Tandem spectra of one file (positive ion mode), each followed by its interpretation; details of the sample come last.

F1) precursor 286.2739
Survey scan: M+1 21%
56.0503 (47, C3H6N+), 57.0707 (100, C4H9+), 67.0549 (44, C5H7+), 69.0706 (43, C5H9+), 71.0862 (56, C5H11+), 81.0704 (36, C6H9+), 83.0861 (22, C6H11+), 85.1019 (29, C6H13+), 86.0605 (27, C4H8NO+), 91.0547 (20, C7H7+), 93.0705 (29, C7H9+), 95.0861 (45, C7H11+), 178.0778 (77), 179.0854 (77), 240.2683 (27), 242.1374 (20), 256.2638 (37, C16H34NO+ (loss of CH2O)), 280.7227 (21)
Assignment: Composition C17H36NO2+; not identified further. This scan alone may not settle the call. Estimated probability 0.97. Retention 623 s. Energy setting: 55.

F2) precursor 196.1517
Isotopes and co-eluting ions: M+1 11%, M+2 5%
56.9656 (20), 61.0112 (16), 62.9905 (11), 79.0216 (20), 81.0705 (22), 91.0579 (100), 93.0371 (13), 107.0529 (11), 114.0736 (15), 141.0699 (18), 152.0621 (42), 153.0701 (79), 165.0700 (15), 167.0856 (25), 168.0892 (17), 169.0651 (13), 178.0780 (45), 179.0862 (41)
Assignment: No formula scored well. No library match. Retention 624 s. Energy setting: 55.

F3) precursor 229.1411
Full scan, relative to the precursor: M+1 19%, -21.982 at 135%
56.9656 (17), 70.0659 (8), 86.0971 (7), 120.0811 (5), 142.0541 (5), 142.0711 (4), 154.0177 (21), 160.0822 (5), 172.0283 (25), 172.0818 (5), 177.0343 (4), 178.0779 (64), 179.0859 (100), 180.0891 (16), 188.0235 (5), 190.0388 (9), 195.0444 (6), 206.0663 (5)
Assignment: Low-mass fragments fit 86.0971 C5H12N+, 70.0659 C4H8N+. No formula scored well. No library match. Retention 628 s. Energy setting: 55.

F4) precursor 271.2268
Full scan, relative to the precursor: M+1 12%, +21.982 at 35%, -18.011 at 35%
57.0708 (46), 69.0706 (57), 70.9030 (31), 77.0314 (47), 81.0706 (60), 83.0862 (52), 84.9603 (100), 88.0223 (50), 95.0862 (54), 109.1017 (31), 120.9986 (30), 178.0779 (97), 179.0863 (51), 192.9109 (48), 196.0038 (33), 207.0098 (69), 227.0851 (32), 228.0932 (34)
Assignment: Ion formula probably C16H31O3+. This spectrum alone may not be enough to confirm it. Some main peaks are unassigned, so the spectrum may be mixed. Retention 629 s. Energy setting: 55.

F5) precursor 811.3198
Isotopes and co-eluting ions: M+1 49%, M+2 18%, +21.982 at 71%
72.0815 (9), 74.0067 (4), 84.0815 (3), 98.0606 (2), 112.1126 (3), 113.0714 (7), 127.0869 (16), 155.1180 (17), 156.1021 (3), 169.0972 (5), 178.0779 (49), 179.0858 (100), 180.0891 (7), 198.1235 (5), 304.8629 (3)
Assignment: Low-mass fragments fit 127.0869 C6H11N2O+, 113.0714 C5H9N2O+, 72.0815 C4H10N+. No formula scored well. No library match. Retention 630 s. Energy setting: 55.

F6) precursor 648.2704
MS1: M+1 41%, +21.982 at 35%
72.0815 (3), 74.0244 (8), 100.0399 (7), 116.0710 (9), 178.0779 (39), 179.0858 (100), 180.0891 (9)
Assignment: Low-mass fragments fit 116.0710 C5H10NO2+, 100.0399 C4H6NO2+, 74.0244 C2H4NO2+. No formula scored well. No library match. Retention 630 s. Energy setting: 55.

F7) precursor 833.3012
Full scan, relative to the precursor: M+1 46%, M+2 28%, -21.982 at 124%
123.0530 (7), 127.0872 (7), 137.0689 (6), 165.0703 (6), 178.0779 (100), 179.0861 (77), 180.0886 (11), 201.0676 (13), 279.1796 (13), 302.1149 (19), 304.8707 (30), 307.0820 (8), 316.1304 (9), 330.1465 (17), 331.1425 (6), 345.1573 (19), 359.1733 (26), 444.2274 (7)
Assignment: Low-mass fragments fit 127.0872 C6H11N2O+. No formula scored well. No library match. Retention 632 s. Energy setting: 55.

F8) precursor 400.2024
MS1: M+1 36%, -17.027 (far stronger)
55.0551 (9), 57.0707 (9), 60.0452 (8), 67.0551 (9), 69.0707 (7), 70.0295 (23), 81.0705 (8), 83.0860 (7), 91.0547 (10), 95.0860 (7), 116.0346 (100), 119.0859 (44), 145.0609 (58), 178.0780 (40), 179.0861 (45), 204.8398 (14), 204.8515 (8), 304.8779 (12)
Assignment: Composition C25H26N3O2+; not identified further. This ion alone may not settle the call. Some main peaks are unassigned, so the spectrum may be mixed. Retention 632 s. Energy setting: 55.

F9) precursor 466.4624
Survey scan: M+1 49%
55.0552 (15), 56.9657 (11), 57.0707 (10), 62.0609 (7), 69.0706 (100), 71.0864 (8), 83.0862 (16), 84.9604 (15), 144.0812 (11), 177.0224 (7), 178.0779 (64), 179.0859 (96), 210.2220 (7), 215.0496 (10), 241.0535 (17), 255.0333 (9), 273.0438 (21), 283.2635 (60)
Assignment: Low-mass fragments fit 144.0812 C10H10N+, 83.0862 C6H11+, 69.0706 C5H9+. No formula scored well. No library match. Retention 633 s. Energy setting: 55.

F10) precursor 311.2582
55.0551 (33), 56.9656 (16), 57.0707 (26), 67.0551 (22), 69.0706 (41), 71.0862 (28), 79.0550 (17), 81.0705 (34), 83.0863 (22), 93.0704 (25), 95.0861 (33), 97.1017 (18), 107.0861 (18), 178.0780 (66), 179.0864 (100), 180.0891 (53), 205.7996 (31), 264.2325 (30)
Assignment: Composition C19H35O3+; not identified further. Some main peaks are unassigned, so the spectrum may be mixed. Retention 634 s. Energy setting: 55.

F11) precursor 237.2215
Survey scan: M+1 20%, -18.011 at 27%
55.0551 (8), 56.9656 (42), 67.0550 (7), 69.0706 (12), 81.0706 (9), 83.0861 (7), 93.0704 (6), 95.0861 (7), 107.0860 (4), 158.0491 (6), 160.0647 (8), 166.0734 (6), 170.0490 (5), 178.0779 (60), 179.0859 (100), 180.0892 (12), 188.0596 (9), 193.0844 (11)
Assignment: Ion formula probably C16H29O+. This ion alone may not settle the call. Some main peaks are unassigned, so the spectrum may be mixed. Retention 634 s. Energy setting: 55.

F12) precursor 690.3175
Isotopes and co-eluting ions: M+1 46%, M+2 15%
72.0816 (4, C4H10N+), 84.0815 (4), 100.0398 (4, C4H6NO2+), 112.1125 (4), 113.0714 (10, C5H9N2O+), 154.0864 (4, C8H12NO2+), 155.1181 (15, C8H15N2O+), 156.1021 (3), 158.0813 (3), 178.0779 (46, C14H10+•), 179.0858 (100, C14H11+), 180.0892 (6)
Assignment: Ion formula probably C41H44N3O7+. Estimated probability 0.59. Retention 634 s. Energy setting: 55.

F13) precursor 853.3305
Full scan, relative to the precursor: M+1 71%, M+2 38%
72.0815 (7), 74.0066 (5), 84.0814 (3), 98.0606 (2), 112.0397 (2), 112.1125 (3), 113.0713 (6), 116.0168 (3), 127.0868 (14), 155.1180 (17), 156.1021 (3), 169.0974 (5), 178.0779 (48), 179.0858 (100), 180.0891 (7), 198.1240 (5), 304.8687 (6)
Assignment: Low-mass fragments fit 127.0868 C6H11N2O+, 113.0713 C5H9N2O+, 72.0815 C4H10N+. No formula scored well. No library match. Retention 634 s. Energy setting: 55.

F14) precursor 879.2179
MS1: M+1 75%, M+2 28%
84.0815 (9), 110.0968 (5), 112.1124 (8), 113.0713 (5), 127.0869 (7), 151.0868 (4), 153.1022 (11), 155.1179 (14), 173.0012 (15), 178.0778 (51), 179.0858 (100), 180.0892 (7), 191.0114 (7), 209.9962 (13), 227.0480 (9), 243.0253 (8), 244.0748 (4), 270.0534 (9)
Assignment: Low-mass fragments fit 127.0869 C6H11N2O+, 112.1124 C7H14N+, 84.0815 C5H10N+. No formula scored well. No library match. Retention 635 s. Energy setting: 55.

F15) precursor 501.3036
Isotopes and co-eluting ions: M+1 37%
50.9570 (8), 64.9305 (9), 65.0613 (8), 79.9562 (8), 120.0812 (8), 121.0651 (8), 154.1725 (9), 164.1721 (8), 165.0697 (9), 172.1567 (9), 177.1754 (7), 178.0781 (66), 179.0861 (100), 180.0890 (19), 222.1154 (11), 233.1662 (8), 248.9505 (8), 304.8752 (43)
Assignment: Low-mass fragments fit 172.1567 C7H18N5+, 121.0651 C8H9O+, 120.0812 C8H10N+. No formula scored well. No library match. Retention 636 s. Energy setting: 55.

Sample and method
Species: Bacteroides fragilis
Acquired on: Thermo Q-Exactive HF
Study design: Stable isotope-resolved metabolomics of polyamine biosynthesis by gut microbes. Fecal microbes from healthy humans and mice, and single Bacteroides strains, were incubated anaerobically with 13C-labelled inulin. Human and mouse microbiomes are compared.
Method: Fmoc-derivatization-LC-HRMS
Treatment: 13C-labelled inulin tracer
Strain: ATCC 25285
Material: microbial cells
Time: 24 h
Project: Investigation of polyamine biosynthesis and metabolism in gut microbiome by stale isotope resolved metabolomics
